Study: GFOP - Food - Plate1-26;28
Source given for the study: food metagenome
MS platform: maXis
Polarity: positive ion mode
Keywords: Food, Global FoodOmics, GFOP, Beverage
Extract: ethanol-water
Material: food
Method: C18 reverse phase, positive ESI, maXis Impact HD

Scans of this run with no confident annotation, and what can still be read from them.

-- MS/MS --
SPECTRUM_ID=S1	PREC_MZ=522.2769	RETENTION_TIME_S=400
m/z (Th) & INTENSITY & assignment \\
88.0389 & 3 &  \\
95.0874 & 4 &  \\
98.9847 & 6 & H4O4P+ \\
106.0475 & 5 &  \\
155.0091 & 12 & C3H8O5P+ \\
161.1310 & 4 & C12H17+ \\
173.0192 & 20 & C3H10O6P+ \\
184.0721 & 5 & C5H15NO4P+ \\
263.2345 & 12 & C18H31O+ \\
264.2362 & 3 &  \\
337.2701 & 100 &  \\
338.2711 & 28 &  \\
350.2652 & 11 &  \\
351.2749 & 3 &  \\
Best ion formula, uncertain: C24H45NO9P+. A better scan would help confirm this.

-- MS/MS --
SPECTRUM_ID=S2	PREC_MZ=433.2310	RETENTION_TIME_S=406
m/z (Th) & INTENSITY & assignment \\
95.0850 & 18 & C7H11+ \\
98.9842 & 78 & H4O4P+ \\
107.0858 & 21 & C8H11+ \\
109.1009 & 20 & C8H13+ \\
121.1010 & 27 & C9H13+ \\
135.1156 & 30 & C10H15+ \\
149.1310 & 26 & C11H17+ \\
155.0099 & 47 & C3H8O5P+ \\
173.0213 & 29 & C3H10O6P+ \\
243.2089 & 21 & C18H27+ \\
261.2185 & 80 &  \\
262.2199 & 17 &  \\
335.2557 & 100 & C21H35O3+ loss of H3PO4 \\
336.2580 & 24 &  \\
Likely the lipid LPA 18:3 (C21H37O7P, [M+H]+).

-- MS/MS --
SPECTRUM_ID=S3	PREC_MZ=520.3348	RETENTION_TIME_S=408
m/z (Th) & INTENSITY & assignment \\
86.0966 & 3 &  \\
104.1068 & 20 & C5H14NO+ \\
124.9990 & 6 & C2H6O4P+ \\
184.0719 & 100 & C5H15NO4P+ \\
185.0750 & 6 &  \\
258.1073 & 3 &  \\
337.2705 & 3 &  \\
502.3231 & 4 &  \\
520.3342 & 24 &  \\
A weak lead: LPC 18:2, C26H50NO7P, [M+H]+.

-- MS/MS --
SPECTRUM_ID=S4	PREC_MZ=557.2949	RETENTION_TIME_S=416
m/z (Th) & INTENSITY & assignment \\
85.1017 & 5 & C6H13+ \\
95.0857 & 7 & C7H11+ \\
109.1010 & 6 & C8H13+ \\
123.1162 & 6 & C9H15+ \\
137.1307 & 6 &  \\
190.9971 & 4 &  \\
221.2243 & 4 &  \\
239.2351 & 68 & C16H31O+ \\
240.2390 & 12 &  \\
257.2437 & 10 &  \\
275.2538 & 4 &  \\
313.2710 & 100 & C19H37O3+ \\
314.2740 & 18 &  \\
331.2819 & 7 & C19H39O4+ \\
A weak lead: SQMG 16:0, C25H48O11S, [M+H]+.

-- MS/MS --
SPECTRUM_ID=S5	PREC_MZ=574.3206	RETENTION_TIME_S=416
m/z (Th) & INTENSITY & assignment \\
95.0850 & 5 & C7H11+ \\
123.1161 & 5 & C9H15+ \\
127.0351 & 4 &  \\
137.1317 & 4 & C10H17+ \\
221.2254 & 5 & C16H29+ \\
239.2345 & 77 & C16H31O+ \\
240.2383 & 17 &  \\
257.2484 & 10 & C16H33O2+ \\
275.2555 & 4 & C16H35O3+ \\
313.2707 & 100 & C19H37O3+ \\
314.2737 & 24 &  \\
331.2811 & 10 & C19H39O4+ \\
332.2847 & 5 &  \\
353.2630 & 24 &  \\
A weak lead: SQMG 16:0, C25H48O11S, [M+NH4]+.

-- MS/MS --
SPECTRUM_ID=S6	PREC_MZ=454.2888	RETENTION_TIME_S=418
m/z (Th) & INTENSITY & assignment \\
98.9827 & 2 &  \\
123.1161 & 2 &  \\
155.0087 & 3 &  \\
216.0591 & 2 &  \\
282.2773 & 18 & C18H36NO+ \\
283.2795 & 5 &  \\
313.2709 & 100 & C19H37O3+ \\
314.2741 & 23 &  \\
A weak lead: LPE 16:0, C21H44NO7P, [M+H]+. A better scan would help confirm this.

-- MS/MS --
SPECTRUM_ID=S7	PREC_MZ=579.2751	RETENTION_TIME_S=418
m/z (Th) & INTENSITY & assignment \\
212.9812 & 5 &  \\
230.9913 & 5 &  \\
249.0023 & 8 &  \\
313.2741 & 5 & C19H37O3+ \\
341.0469 & 8 &  \\
353.2637 & 100 & C19H38NaO4+ \\
354.2666 & 23 &  \\
395.2719 & 4 &  \\
579.2720 & 13 &  \\
A weak lead: SQMG 16:0, C25H48O11S, [M+Na]+. A better scan would help confirm this.

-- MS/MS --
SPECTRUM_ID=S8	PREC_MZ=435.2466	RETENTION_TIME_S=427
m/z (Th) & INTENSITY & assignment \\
81.0701 & 8 & C6H9+ \\
95.0857 & 17 & C7H11+ \\
98.9838 & 38 & H4O4P+ \\
109.1013 & 12 & C8H13+ \\
121.1000 & 7 & C9H13+ \\
123.1163 & 7 & C9H15+ \\
135.1166 & 7 & C10H15+ \\
147.1155 & 7 & C11H15+ \\
155.0092 & 52 & C3H8O5P+ \\
173.0199 & 17 & C3H10O6P+ \\
245.2248 & 13 & C18H29+ \\
263.2344 & 25 & C18H31O+ \\
337.2707 & 100 & C21H37O3+ loss of H3PO4 \\
338.2739 & 24 &  \\
Likely the lipid LPA 18:2 (C21H39O7P, [M+H]+). A better scan would help confirm this.

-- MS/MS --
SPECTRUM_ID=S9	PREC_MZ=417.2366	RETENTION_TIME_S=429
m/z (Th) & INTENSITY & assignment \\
67.0540 & 8 & C5H7+ \\
81.0647 & 9 &  \\
95.0868 & 19 & C7H11+ \\
98.9847 & 30 & H4O4P+ \\
109.1011 & 18 & C8H13+ \\
119.0863 & 7 & C9H11+ \\
121.1007 & 11 & C9H13+ \\
133.1010 & 11 & C10H13+ \\
135.1156 & 7 & C10H15+ \\
147.1172 & 11 & C11H15+ \\
155.0090 & 100 & C3H8O5P+ \\
175.1460 & 5 &  \\
245.2212 & 13 &  \\
263.2332 & 20 &  \\
Best ion formula, uncertain: C21H38O6P+. This ion alone may not settle the call.

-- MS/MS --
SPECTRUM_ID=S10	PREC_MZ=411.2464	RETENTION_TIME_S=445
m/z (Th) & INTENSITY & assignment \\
71.0880 & 2 &  \\
83.0874 & 2 &  \\
85.0998 & 4 &  \\
95.0871 & 6 & C7H11+ \\
98.9842 & 32 & H4O4P+ \\
109.1003 & 4 &  \\
123.1173 & 3 &  \\
155.0095 & 52 & C3H8O5P+ \\
173.0191 & 11 &  \\
239.2356 & 3 &  \\
257.2466 & 4 &  \\
313.1936 & 2 &  \\
313.2713 & 100 & C19H37O3+ loss of H3PO4 \\
314.2732 & 18 &  \\
Likely the lipid LPA 16:0 (C19H39O7P, [M+H]+).

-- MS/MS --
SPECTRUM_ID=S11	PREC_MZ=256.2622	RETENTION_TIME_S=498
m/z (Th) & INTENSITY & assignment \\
88.0763 & 12 & C4H10NO+ \\
102.0907 & 6 & C5H12NO+ \\
158.1517 & 3 &  \\
256.2624 & 100 & C16H34NO+ precursor \\
C16H34NO+; most likely C16H33NO as [M+H]+. No structure assigned.
Structure candidates for C16H33NO [M+H]+, most likely first: 0.30 N-heptyl-7-methyloctanamide, CCCCCCCNC(=O)CCCCCC(C)C; 0.16 N-tetradecylacetamide, CCCCCCCCCCCCCCNC(C)=O; 0.11 Palmitamide, CCCCCCCCCCCCCCCC(N)=O; 0.09 N-(12-methyltridecyl)acetamide, CC(=O)NCCCCCCCCCCCC(C)C; 0.05 N-dodecylbutanamide, CCCCCCCCCCCCNC(=O)CCC; 0.29 not listed

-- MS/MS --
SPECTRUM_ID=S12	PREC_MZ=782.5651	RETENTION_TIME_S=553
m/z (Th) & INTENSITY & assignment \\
125.0008 & 2 &  \\
146.9818 & 12 & C2H5NaO4P+ \\
184.0730 & 100 &  \\
185.0752 & 3 &  \\
577.5184 & 4 &  \\
599.4962 & 8 &  \\
600.4939 & 2 &  \\
723.4889 & 11 & C39H73NaO8P+ loss of C3H9N \\
724.4911 & 4 &  \\
782.5618 & 13 & C42H82NNaO8P+ precursor \\
Best ion formula, uncertain: C42H82NNaO8P+. Class: Glycerophospholipids.

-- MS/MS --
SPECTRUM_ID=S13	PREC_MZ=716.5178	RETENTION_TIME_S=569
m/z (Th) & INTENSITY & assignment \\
239.2381 & 6 & C16H31O+ \\
240.2425 & 4 &  \\
245.2209 & 4 &  \\
263.2339 & 7 &  \\
282.2809 & 7 & C18H36NO+ \\
306.2805 & 14 & C20H36NO+ \\
308.2918 & 20 & C20H38NO+ \\
309.2959 & 7 &  \\
573.4728 & 5 &  \\
575.5016 & 100 & C37H67O4+ \\
576.5065 & 43 &  \\
577.5034 & 12 &  \\
578.5086 & 6 &  \\
Best ion formula, uncertain: C39H75NO8P+. A better scan would help confirm this.

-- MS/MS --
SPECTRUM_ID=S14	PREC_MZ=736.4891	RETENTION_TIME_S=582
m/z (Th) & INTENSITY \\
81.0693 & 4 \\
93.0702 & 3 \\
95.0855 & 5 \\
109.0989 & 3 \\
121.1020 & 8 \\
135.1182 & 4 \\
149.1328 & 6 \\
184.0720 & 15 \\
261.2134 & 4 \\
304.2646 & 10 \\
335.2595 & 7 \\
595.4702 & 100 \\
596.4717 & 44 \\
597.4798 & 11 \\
The ion is C41H71NO8P+.

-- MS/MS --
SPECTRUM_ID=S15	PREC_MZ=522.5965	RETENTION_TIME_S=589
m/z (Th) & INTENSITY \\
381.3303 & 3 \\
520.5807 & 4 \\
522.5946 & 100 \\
Best ion formula, uncertain: C36H76N+.
